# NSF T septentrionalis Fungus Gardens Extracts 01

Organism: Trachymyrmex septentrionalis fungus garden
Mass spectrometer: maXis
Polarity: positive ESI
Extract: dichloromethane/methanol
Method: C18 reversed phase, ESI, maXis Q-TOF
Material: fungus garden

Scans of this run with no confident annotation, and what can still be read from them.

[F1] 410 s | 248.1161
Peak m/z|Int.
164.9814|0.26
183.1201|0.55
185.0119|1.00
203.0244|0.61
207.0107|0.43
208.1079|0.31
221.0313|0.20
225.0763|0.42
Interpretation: Tentative composition C10H19ClN3O2+. Some main peaks are unassigned, so the spectrum may be mixed.

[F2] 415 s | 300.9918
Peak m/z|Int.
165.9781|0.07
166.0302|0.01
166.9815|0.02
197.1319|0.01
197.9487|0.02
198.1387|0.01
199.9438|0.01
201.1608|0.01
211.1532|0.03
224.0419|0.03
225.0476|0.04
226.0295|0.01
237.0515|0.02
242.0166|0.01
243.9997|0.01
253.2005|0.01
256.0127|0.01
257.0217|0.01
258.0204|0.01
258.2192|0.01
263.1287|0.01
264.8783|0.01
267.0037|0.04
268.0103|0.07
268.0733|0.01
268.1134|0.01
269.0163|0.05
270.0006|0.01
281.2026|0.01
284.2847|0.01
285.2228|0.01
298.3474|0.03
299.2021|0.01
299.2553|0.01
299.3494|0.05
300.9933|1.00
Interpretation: The ion is C14H9N2S3+. A better scan would help confirm this.

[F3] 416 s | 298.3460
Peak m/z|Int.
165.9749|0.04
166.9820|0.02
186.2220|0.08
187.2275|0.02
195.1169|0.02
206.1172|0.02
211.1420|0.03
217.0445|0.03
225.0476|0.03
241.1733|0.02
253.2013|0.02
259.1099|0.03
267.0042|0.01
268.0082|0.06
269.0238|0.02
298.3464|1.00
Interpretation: The ion is C20H44N+.

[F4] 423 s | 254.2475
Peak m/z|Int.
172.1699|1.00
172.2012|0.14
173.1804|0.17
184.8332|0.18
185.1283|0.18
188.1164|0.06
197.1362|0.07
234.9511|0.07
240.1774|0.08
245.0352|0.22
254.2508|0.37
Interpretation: Tentative composition C16H32NO+.
Peak formulas, by exact mass: 172.1699 C10H22NO+ (C6H10 lost)
Ranked candidates for C16H31NO [M+H]+: N-cyclohexyldecanamide, CCCCCCCCCC(=O)NC1CCCCC1, p=0.11; something else, p=0.89

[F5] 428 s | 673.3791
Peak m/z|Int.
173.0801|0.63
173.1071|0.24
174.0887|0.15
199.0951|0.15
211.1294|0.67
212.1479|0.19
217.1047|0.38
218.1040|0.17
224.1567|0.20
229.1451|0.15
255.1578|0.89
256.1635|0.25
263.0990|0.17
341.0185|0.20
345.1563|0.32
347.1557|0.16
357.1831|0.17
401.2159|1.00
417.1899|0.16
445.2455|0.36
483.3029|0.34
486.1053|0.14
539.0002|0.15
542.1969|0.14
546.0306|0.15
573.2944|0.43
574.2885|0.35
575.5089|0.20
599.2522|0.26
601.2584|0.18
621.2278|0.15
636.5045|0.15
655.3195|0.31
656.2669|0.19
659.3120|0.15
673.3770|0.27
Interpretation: Tentative composition C34H57O13+. Another ion of the same compound would help confirm this.

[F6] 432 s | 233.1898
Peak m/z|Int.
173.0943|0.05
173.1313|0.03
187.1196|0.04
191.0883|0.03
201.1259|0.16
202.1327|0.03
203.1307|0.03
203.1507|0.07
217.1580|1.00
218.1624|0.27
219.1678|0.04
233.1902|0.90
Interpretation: The ion is C16H25O+. A better scan would help confirm this.
Peak formulas, by exact mass: 217.1580 C15H21O+ (CH4 lost); 233.1902 C16H25O+ (precursor)

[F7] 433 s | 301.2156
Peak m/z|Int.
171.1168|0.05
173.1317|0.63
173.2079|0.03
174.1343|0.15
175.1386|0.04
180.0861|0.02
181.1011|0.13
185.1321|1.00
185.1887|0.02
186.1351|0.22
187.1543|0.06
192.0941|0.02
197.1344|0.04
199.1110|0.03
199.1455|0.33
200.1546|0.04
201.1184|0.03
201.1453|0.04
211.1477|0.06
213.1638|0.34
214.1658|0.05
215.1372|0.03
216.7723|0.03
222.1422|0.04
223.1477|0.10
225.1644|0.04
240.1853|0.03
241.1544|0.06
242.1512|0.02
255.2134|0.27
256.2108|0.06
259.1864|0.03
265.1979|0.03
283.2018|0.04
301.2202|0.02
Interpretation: The ion is C20H29O2+. A better scan would help confirm this.
Peak formulas, by exact mass: 171.1168 C13H15+ (C7H14O2 lost); 173.1317 C13H17+ (C7H12O2 lost); 185.1321 C14H17+ (C6H12O2 lost); 211.1477 C16H19+ (C4H10O2 lost); 213.1638 C16H21+ (C4H8O2 lost); 223.1477 C17H19+ (C3H10O2 lost)

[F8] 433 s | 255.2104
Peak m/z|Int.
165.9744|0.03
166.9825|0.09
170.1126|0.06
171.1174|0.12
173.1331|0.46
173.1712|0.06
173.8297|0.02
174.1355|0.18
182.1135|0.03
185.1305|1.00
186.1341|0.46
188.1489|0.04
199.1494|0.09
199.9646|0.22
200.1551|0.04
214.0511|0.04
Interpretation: Tentative composition C19H27+. The call may need more than this one scan. Some main peaks are unassigned, so the spectrum may be mixed.
